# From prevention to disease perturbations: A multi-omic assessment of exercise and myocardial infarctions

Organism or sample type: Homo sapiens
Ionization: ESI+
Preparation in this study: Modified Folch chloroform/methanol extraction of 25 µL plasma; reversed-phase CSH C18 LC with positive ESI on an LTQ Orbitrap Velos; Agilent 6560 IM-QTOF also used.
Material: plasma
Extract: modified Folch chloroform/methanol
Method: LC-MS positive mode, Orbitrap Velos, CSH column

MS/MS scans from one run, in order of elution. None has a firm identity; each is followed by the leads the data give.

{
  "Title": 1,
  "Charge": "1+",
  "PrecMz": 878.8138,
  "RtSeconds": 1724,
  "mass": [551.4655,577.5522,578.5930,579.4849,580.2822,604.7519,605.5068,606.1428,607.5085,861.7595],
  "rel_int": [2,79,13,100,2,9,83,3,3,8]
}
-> Ion formula C55H108NO6+; adduct and structure open. A better scan would help confirm this.
Annotated peaks: 577.5522 = C38H73O3+; 579.4849 = C35H65NO5+•

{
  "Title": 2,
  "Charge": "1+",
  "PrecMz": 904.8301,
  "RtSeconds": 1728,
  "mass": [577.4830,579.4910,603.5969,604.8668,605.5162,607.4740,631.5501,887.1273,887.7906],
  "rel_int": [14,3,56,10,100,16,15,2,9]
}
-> Best ion formula, uncertain: C57H110NO6+. A better scan would help confirm this.
Annotated peaks: 577.4830 = C36H65O5+; 605.5162 = C38H69O5+; 631.5501 = C40H73NO4+•

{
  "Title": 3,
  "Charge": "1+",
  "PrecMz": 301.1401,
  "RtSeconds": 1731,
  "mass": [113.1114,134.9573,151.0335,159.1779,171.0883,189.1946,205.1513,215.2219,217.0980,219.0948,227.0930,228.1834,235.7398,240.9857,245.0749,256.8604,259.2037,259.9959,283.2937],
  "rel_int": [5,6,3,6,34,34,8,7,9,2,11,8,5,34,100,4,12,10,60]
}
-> Best ion formula, uncertain: C16H22NaO4+. A better scan would help confirm this.

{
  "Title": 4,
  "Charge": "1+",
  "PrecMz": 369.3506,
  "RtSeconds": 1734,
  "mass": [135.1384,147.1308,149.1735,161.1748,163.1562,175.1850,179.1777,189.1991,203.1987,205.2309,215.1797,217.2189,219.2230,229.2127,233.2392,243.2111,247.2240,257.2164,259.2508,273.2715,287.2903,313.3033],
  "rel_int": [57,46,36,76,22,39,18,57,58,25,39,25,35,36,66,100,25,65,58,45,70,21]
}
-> Best ion formula, uncertain: C27H45+. Much of the strong signal is not assigned to this ion.

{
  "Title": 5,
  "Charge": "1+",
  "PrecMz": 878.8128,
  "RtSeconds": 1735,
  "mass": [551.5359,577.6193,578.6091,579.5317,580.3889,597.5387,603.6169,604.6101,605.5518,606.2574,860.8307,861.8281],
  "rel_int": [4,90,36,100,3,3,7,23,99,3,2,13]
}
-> C55H108NO6+; most likely C55H104O6 as [M+NH4]+. No structure assigned. A better scan would help confirm this.
Annotated peaks: 579.5317 = C37H71O4+; 605.5518 = C39H73O4+

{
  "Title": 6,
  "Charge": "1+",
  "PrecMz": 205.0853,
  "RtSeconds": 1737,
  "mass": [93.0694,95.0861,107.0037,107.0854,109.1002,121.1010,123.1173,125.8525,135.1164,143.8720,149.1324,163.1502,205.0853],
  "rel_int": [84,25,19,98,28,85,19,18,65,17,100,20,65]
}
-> Ion formula C12H13O3+; adduct and structure open.

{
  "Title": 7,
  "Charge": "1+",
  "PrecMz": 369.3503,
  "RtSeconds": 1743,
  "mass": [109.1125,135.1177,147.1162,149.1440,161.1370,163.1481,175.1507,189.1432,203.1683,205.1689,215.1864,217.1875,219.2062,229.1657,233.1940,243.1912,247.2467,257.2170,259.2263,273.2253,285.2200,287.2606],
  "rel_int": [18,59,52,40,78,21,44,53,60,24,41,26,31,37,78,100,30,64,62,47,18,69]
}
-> Best ion formula, uncertain: C27H45+. A better scan would help confirm this. Much of the strong signal is not assigned to this ion.

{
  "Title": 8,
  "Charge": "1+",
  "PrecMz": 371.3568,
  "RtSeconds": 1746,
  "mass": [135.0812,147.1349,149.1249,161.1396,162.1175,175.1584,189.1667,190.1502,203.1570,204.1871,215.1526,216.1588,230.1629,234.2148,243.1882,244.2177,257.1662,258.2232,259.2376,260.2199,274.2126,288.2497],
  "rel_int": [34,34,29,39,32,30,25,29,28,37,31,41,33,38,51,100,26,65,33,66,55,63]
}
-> Fragments with one fitting formula: 161.1396 C6H17N4O+.

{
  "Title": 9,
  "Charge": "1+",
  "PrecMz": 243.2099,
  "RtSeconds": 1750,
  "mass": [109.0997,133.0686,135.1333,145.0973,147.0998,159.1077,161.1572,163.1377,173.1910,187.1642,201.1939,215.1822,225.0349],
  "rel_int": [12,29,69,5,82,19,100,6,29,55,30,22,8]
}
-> Ion formula C18H27+; adduct and structure open. A better scan would help confirm this. Much of the strong signal is not assigned to this ion.

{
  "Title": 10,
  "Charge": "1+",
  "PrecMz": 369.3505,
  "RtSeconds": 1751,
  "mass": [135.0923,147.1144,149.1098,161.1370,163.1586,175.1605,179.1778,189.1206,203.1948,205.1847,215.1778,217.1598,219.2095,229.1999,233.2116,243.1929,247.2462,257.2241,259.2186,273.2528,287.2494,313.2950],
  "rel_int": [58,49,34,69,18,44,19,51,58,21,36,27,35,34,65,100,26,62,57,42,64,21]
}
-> Best ion formula, uncertain: C27H45+. A better scan would help confirm this. Much of the strong signal is not assigned to this ion.

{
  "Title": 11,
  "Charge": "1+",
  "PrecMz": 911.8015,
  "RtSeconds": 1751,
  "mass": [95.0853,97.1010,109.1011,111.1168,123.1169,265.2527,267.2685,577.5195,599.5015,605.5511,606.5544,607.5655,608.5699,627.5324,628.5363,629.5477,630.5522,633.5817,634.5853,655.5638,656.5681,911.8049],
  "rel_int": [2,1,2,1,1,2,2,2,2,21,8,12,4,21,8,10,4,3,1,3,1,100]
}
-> C57H108NaO6+; most likely C57H108O6 as [M+Na]+. No structure assigned. Class: Glycerolipids.
Annotated peaks: 95.0853 = C7H11+; 97.1010 = C7H13+; 109.1011 = C8H13+; 111.1168 = C8H15+; 123.1169 = C9H15+; 265.2527 = C18H33O+; 267.2685 = C18H35O+; 577.5195 = C37H69O4+; 599.5015 = C37H68NaO4+; 605.5511 = C39H73O4+; 627.5324 = C39H72NaO4+; 655.5638 = C41H76NaO4+; 911.8049 = C57H108NaO6+ (precursor)

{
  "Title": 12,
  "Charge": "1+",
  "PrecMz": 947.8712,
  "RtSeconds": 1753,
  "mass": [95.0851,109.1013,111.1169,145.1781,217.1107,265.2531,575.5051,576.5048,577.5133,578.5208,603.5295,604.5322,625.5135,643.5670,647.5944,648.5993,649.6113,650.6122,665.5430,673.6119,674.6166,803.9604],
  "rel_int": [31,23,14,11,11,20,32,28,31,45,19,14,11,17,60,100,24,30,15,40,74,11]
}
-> Best ion formula, uncertain: C59H115N2O6+. Another ion of the same compound would help confirm this.
Annotated peaks: 95.0851 = C7H11+; 109.1013 = C8H13+; 111.1169 = C8H15+; 265.2531 = C18H33O+; 575.5051 = C37H67O4+; 577.5133 = C32H69N2O6+; 603.5295 = C34H71N2O6+; 604.5322 = C38H70NO4+; 625.5135 = C36H69N2O6+; 649.6113 = C42H81O4+; 665.5430 = C39H73N2O6+; 673.6119 = C44H81O4+

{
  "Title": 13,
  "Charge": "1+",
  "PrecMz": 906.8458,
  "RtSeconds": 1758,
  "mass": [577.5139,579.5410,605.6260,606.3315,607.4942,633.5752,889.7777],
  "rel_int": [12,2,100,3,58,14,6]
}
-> Best ion formula, uncertain: C57H112NO6+.

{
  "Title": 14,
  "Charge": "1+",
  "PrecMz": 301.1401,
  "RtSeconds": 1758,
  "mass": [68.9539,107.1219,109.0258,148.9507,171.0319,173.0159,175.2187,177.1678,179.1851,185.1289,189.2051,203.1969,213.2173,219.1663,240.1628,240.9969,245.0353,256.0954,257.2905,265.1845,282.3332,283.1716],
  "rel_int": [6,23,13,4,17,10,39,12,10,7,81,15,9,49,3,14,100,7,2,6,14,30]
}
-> Best ion formula, uncertain: C16H22NaO4+. A better scan would help confirm this.

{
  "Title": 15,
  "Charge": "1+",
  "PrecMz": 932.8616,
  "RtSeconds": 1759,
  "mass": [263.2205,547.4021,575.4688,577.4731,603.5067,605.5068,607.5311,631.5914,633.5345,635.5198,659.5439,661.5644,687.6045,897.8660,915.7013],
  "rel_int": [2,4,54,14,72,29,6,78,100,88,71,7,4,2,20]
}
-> Best ion formula, uncertain: C59H114NO6+.
